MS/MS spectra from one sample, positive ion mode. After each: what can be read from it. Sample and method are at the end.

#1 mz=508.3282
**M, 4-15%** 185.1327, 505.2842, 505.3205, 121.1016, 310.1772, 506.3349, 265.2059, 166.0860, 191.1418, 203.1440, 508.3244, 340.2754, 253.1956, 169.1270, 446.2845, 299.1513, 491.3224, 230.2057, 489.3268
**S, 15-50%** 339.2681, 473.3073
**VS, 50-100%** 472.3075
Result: Best ion formula, uncertain: C28H46NO7+. tR 280 s.

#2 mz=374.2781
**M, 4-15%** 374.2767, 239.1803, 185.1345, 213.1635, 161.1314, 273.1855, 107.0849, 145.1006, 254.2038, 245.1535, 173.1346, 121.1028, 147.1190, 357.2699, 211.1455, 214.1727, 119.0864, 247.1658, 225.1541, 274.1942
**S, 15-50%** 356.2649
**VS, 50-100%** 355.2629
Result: By mass alone: 145.1006 C11H13+, 107.0849 C8H11+. tR 279 s.

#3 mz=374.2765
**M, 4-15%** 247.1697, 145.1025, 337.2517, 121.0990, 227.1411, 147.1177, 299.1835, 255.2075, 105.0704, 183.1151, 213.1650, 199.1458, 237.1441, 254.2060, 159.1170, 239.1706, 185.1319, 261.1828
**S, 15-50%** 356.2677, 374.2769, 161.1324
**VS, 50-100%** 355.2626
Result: Best ion formula, uncertain: C24H37O3+. The selected precursor is its M+1 isotope peak. tR 278 s.

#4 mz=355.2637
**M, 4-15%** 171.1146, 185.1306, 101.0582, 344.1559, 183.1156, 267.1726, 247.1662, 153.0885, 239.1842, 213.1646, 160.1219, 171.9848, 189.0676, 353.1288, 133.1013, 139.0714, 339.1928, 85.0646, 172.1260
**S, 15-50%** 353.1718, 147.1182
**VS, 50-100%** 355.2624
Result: The ion is C24H35O2+. A better scan would help confirm this. tR 279 s.

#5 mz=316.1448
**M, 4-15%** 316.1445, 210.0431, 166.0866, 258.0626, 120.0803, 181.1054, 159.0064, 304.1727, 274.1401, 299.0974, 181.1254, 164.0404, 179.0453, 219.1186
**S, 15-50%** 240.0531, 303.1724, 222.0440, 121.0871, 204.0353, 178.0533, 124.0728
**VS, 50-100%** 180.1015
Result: Best ion formula, uncertain: C17H19FN3O2+. A better scan would help confirm this. tR 281 s.

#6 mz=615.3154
**W, 0-4%** 347.1292, 146.0580 [C7H9NNaO+], 188.0673, 367.1617, 203.0898 [C8H12N4NaO+], 190.0824, 491.2372, 281.1617, 344.1712, 365.1422, 468.2493, 304.1745, 366.1512
**M, 4-15%** 314.1559, 303.1703 [C17H23N2O3+], 180.1020 [C10H14NO2+], 490.2318, 326.1534
**S, 15-50%** 202.0834 [C10H13NNaO2+], 325.1514
**VS, 50-100%** 615.3160 [C33H44N4NaO6+ (precursor)], 313.1521 [C16H22N2NaO3+]
Result: Tentatively Urobilinogen, CCC1=C(C)C(Cc2[nH]c(Cc3[nH]c(CC4NC(=O)C(C)=C4CC)c(C)c3CCC(=O)O)c(CCC(=O)O)c2C)NC1=O (C33H44N4O6, [M+Na]+). Class: Tetrapyrroles and derivatives. tR 281 s.
Structure candidates for C33H44N4O6 [M+Na]+, most likely first: Urobilinogen, CCC1=C(C)C(Cc2[nH]c(Cc3[nH]c(CC4NC(=O)C(C)=C4CC)c(C)c3CCC(=O)O)c(CCC(=O)O)c2C)NC1=O: 0.55 | CCC1=C(C)C(Cc2[nH]c(Cc3[nH]c(CC4NC(=O)C(CC)=C4C)c(C)c3CCC(=O)O)c(CCC(=O)O)c2C)NC1=O: 0.16 | none of these: 0.29

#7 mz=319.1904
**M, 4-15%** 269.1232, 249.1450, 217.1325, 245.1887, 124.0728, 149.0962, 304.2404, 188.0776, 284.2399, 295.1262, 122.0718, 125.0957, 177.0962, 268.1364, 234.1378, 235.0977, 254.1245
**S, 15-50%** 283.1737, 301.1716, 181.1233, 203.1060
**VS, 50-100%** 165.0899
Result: Best ion formula, uncertain: C19H27O4+. tR 279 s.

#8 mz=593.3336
**W, 0-4%** 591.3201, 345.1744, 305.1729, 470.2561, 301.1566, 120.0813, 138.0908, 136.0757, 166.0852, 285.1585
**M, 4-15%** 344.1722 [C19H24N2O4+•], 181.1053, 124.0756 [C7H10NO+], 469.2536, 164.0705 [C9H10NO2+]
**S, 15-50%** 593.3329 [C33H45N4O6+ (precursor)], 468.2493 [C26H34N3O5+], 343.1649 [C19H23N2O4+], 304.1732
**VS, 50-100%** 303.1695 [C17H23N2O3+], 180.1017 [C10H14NO2+]
Result: Tentatively Urobilinogen, CCC1=C(C)C(Cc2[nH]c(Cc3[nH]c(CC4NC(=O)C(C)=C4CC)c(C)c3CCC(=O)O)c(CCC(=O)O)c2C)NC1=O (C33H44N4O6, [M+H]+). Class: Tetrapyrroles and derivatives. tR 280 s.
Structure candidates for C33H44N4O6 [M+H]+, most likely first: Urobilinogen, CCC1=C(C)C(Cc2[nH]c(Cc3[nH]c(CC4NC(=O)C(C)=C4CC)c(C)c3CCC(=O)O)c(CCC(=O)O)c2C)NC1=O: 0.65 | CCC1=C(C)C(Cc2[nH]c(Cc3[nH]c(CC4NC(=O)C(CC)=C4C)c(C)c3CCC(=O)O)c(CCC(=O)O)c2C)NC1=O: 0.06 | none of these: 0.29

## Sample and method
Organism or sample type: Homo sapiens
Acquired on: maXis
Study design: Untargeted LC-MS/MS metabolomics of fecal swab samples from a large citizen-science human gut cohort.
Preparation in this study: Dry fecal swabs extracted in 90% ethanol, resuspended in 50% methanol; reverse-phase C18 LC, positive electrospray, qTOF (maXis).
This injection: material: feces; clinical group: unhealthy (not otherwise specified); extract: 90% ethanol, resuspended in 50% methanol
Dataset: AmericanGut3K dataset
Repository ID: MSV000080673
